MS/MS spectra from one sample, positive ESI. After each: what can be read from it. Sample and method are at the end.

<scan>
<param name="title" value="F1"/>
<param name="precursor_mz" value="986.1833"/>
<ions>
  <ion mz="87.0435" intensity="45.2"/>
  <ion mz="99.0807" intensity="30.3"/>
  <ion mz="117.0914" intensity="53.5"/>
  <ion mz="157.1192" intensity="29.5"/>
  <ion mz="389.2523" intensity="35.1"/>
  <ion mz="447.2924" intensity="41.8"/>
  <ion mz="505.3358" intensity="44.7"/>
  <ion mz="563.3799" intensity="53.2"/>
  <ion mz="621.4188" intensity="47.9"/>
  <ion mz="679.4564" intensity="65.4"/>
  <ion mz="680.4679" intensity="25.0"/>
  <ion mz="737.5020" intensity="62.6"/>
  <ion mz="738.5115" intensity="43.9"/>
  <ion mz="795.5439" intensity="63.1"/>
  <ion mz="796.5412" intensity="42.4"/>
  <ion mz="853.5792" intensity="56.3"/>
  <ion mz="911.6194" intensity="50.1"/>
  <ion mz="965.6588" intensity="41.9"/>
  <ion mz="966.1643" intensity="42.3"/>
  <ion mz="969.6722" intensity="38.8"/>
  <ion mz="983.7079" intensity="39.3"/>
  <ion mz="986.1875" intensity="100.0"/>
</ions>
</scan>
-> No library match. Formula: undetermined. Fragments with one fitting formula: 117.0914 C6H13O2+, 99.0807 C6H11O+, 87.0435 C4H7O2+. Retention 600 s.

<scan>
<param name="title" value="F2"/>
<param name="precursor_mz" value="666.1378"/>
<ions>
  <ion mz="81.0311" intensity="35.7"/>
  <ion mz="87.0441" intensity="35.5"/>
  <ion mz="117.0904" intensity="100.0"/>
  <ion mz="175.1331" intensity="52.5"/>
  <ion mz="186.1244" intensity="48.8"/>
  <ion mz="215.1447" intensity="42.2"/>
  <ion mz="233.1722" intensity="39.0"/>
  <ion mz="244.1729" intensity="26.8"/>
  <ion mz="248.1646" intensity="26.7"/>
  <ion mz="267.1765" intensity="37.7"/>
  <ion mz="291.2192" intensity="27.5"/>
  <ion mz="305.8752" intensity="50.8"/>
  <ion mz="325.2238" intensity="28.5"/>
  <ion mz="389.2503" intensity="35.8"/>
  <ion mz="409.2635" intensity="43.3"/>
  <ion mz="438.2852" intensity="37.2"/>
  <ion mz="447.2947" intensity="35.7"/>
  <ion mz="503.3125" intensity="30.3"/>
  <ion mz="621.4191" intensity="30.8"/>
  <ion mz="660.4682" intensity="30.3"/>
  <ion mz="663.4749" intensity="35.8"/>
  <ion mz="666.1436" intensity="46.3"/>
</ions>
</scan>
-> Likely inorganic or metal-containing ion. This scan alone may not settle the call. Retention 596 s.

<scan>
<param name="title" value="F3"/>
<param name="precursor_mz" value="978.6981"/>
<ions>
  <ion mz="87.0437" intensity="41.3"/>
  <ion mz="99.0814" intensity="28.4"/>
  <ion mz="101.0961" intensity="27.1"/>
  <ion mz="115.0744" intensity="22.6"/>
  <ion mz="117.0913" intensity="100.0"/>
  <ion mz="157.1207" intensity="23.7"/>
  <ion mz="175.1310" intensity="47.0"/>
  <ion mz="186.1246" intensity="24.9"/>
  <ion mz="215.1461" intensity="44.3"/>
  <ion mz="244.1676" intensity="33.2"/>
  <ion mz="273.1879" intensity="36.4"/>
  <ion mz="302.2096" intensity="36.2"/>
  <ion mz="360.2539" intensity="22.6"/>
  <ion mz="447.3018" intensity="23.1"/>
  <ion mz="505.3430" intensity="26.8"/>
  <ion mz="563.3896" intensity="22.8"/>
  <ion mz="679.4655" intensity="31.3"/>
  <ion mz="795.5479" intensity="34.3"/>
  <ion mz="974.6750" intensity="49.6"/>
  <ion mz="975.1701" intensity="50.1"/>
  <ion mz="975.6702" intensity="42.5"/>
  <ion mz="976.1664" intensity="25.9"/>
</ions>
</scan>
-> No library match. Formula: undetermined. Fragments with one fitting formula: 117.0913 C6H13O2+, 101.0961 C6H13O+, 87.0437 C4H7O2+. Retention 600 s.

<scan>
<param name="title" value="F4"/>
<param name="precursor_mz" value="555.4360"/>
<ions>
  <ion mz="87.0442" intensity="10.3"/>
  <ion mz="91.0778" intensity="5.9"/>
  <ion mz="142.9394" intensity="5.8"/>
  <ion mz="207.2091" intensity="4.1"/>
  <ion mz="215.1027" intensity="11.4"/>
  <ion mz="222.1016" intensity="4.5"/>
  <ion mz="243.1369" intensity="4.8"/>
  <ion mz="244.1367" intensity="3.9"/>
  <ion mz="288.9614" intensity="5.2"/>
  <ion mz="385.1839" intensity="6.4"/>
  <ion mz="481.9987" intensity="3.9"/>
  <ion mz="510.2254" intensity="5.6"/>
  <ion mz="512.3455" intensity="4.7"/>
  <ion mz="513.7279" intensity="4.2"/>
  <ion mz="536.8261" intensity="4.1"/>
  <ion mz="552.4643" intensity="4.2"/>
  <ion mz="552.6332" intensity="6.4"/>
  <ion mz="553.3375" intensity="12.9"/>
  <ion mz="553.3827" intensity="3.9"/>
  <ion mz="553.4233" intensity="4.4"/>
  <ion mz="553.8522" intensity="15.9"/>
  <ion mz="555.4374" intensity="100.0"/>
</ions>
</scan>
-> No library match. Formula: undetermined. Fragments with one fitting formula: 87.0442 C4H7O2+. Retention 604 s.

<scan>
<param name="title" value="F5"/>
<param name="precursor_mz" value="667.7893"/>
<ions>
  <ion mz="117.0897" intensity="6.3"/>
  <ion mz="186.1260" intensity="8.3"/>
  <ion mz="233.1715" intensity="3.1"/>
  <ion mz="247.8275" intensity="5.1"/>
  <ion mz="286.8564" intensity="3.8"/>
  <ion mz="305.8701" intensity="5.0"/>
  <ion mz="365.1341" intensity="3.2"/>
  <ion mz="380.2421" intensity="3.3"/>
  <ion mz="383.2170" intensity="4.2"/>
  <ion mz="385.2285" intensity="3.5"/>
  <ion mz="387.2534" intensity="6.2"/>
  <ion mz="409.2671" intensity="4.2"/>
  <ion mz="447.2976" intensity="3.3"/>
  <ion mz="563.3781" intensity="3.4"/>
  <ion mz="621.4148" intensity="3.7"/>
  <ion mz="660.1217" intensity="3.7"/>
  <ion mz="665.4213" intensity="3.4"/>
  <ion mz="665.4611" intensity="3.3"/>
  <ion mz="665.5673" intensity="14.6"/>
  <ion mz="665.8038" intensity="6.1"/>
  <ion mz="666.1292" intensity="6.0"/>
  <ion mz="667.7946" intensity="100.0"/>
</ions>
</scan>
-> Likely inorganic or metal-containing ion. This scan alone may not settle the call. Retention 594 s.

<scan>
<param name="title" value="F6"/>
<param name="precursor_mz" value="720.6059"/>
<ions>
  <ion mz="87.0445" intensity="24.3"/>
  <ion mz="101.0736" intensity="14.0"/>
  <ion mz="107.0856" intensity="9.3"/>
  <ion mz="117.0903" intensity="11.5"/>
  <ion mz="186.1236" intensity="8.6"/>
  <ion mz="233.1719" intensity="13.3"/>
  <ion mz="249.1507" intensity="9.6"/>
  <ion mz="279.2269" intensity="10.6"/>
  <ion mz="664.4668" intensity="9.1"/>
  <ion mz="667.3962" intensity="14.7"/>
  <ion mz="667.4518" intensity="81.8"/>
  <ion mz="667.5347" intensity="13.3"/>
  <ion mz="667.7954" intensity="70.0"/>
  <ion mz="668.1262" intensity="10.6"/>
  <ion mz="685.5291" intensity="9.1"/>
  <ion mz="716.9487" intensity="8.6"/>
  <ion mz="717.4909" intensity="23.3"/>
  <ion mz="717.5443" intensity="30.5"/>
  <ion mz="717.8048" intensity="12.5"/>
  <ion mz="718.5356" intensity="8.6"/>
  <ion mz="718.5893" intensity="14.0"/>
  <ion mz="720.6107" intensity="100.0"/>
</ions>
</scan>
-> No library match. Formula: undetermined. Fragments with one fitting formula: 107.0856 C8H11+, 87.0445 C4H7O2+. Retention 604 s.

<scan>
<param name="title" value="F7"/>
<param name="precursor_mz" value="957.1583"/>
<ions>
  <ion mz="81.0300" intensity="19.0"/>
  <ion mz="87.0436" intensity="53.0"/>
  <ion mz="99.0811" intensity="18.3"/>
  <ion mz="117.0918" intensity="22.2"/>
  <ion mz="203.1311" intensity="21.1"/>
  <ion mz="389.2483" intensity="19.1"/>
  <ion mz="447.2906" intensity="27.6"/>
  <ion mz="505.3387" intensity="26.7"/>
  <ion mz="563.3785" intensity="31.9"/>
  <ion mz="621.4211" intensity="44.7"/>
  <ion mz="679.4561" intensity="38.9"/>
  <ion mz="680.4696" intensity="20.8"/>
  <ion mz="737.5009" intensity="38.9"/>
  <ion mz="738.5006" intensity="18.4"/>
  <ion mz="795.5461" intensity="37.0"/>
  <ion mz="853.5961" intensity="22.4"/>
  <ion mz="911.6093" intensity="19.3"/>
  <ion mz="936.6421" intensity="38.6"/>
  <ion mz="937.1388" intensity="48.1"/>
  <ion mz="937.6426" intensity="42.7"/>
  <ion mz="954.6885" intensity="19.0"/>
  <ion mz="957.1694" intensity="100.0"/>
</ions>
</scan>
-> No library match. Formula: undetermined. Fragments with one fitting formula: 117.0918 C6H13O2+, 99.0811 C6H11O+, 87.0436 C4H7O2+. Retention 592 s.

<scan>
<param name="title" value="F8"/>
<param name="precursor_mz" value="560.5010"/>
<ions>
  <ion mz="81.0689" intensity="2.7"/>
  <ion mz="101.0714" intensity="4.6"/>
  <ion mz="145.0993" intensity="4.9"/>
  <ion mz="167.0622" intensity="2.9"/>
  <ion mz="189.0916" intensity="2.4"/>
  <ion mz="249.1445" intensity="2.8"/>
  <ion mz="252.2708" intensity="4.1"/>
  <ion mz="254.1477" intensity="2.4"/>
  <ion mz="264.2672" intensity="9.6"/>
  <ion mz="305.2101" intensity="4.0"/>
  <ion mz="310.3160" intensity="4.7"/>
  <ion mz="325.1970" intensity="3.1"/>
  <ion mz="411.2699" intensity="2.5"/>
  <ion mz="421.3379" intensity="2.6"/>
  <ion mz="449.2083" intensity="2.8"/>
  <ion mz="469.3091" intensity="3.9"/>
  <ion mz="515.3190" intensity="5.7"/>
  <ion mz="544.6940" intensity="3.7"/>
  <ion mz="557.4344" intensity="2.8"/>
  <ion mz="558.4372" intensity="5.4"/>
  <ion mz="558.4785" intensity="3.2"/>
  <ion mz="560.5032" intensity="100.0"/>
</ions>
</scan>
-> Tentative composition C36H66NO3+. This scan alone may not settle the call. Retention 595 s.

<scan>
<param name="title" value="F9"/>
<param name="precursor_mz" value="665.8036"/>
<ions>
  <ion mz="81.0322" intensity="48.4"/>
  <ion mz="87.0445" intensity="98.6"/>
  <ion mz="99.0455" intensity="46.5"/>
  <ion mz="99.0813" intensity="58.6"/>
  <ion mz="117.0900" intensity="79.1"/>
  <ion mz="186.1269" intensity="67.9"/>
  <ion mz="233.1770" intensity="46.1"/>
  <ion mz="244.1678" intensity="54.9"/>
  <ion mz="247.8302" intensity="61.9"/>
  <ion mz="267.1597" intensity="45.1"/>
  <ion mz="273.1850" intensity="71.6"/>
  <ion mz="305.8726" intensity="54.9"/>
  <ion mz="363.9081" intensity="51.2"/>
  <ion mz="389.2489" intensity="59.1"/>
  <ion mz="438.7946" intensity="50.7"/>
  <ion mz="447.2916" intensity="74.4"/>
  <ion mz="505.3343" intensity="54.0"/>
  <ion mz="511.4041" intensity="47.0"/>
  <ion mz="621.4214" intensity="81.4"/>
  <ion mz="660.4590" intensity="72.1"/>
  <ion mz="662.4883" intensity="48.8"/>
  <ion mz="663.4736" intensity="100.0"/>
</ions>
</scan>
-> Likely inorganic or metal-containing ion. This scan alone may not settle the call. Retention 595 s.

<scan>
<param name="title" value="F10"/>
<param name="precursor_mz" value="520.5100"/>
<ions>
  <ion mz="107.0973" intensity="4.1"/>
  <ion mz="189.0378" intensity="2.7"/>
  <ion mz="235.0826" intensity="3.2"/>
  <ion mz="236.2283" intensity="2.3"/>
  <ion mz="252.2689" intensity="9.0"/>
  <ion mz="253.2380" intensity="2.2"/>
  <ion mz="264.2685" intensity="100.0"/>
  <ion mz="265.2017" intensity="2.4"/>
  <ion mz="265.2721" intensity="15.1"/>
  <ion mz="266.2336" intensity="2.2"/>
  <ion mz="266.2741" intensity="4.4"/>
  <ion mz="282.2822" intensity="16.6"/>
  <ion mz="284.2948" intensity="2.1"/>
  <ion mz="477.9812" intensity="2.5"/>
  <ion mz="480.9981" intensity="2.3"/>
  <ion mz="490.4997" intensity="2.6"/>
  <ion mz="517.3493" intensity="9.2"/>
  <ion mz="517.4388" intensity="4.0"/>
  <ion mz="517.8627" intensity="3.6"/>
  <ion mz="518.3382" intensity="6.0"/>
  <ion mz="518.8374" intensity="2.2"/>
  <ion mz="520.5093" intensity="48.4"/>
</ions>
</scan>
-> Composition C34H66NO2+; not identified further. Likely class: Sphingolipids. This scan alone may not settle the call. Retention 594 s.

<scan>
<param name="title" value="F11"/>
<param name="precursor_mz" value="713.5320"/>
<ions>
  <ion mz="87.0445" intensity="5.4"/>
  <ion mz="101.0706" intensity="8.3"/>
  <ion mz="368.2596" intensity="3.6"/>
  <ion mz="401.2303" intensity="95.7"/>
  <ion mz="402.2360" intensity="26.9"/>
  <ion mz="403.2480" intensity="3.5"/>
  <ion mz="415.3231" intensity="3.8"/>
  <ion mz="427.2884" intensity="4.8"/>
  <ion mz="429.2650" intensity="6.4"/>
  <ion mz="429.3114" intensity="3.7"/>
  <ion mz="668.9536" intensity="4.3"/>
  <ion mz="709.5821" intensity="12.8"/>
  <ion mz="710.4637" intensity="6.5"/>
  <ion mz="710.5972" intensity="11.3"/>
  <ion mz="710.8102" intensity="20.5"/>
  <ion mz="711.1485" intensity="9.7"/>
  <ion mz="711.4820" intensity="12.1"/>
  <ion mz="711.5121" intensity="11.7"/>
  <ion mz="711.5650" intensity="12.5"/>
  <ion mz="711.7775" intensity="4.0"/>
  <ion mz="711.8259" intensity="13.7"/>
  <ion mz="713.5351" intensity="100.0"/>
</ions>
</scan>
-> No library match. Formula: undetermined. Fragments with one fitting formula: 101.0706 C4H9N2O+, 87.0445 C4H7O2+. Retention 605 s.

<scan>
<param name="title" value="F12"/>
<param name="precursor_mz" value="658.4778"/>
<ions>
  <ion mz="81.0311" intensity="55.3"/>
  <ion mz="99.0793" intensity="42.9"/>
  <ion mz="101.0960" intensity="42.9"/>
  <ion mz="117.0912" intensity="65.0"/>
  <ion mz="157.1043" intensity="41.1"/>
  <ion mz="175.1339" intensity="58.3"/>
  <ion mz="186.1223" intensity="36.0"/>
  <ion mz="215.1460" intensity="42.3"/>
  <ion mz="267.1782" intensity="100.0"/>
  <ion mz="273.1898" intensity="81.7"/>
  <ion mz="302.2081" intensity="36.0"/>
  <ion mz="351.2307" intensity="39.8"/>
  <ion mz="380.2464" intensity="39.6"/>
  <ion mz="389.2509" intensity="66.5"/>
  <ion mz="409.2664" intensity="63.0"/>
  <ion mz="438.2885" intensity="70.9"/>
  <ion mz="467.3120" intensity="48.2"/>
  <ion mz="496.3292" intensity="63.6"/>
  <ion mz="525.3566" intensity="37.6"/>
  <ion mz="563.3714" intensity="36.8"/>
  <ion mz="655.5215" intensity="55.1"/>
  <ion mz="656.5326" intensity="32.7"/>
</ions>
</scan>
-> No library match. Formula: undetermined. Fragments with one fitting formula: 117.0912 C6H13O2+, 101.0960 C6H13O+. Retention 600 s.

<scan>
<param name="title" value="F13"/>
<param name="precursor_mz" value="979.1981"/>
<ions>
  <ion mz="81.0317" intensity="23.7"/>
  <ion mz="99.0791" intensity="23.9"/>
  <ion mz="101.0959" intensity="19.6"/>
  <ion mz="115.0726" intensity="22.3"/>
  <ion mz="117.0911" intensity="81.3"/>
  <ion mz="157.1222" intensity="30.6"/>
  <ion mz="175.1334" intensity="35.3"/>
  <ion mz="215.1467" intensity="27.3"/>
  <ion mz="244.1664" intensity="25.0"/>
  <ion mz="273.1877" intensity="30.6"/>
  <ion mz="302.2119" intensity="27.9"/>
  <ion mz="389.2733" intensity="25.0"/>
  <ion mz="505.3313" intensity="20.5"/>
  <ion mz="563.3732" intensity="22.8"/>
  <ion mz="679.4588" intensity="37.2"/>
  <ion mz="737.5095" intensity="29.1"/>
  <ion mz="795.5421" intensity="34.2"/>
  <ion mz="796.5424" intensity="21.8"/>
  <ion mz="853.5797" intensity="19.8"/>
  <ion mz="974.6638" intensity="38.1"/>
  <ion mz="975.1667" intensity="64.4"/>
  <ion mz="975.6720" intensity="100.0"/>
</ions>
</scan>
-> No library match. Formula: undetermined. Fragments with one fitting formula: 157.1222 C9H17O2+, 117.0911 C6H13O2+. Retention 598 s.

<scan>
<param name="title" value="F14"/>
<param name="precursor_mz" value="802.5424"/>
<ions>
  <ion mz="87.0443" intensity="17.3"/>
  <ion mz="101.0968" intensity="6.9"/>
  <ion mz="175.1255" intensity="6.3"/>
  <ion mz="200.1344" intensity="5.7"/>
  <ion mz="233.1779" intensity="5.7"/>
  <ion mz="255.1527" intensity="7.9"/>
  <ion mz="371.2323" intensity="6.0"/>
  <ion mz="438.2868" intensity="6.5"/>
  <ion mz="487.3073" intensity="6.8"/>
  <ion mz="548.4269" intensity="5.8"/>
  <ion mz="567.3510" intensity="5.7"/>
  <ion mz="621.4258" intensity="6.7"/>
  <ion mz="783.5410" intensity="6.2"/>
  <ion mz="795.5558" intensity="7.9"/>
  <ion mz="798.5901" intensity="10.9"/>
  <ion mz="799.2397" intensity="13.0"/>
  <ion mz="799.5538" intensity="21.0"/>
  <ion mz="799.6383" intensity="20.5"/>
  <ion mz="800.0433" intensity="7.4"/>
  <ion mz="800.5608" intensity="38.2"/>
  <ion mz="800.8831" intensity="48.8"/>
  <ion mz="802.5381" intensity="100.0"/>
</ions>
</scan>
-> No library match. Formula: undetermined. Fragments with one fitting formula: 101.0968 C6H13O+, 87.0443 C4H7O2+. Retention 606 s.

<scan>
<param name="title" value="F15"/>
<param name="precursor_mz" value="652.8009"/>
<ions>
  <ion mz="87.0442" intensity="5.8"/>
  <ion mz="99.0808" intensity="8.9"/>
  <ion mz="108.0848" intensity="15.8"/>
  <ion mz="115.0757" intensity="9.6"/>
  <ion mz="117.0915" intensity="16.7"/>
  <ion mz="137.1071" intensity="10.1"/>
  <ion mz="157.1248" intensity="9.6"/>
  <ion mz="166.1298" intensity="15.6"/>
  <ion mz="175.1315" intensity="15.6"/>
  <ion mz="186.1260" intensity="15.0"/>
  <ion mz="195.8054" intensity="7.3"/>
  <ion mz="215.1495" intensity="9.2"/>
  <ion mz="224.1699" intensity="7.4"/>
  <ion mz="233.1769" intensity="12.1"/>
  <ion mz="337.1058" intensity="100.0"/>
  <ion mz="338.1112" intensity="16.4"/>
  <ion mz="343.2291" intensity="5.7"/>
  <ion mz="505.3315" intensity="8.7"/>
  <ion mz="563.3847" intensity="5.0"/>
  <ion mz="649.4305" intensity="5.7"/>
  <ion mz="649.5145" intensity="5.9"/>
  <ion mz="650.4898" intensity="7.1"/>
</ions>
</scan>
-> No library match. Formula: undetermined. Fragments with one fitting formula: 137.1071 C8H13N2+, 117.0915 C6H13O2+, 115.0757 C6H11O2+. Retention 602 s.

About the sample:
Species: Homo sapiens
Acquired on: maXis
Sample: material: feces
Project: Danone fermentation study
Tags: fecal, fermentation, fermented foods
MassIVE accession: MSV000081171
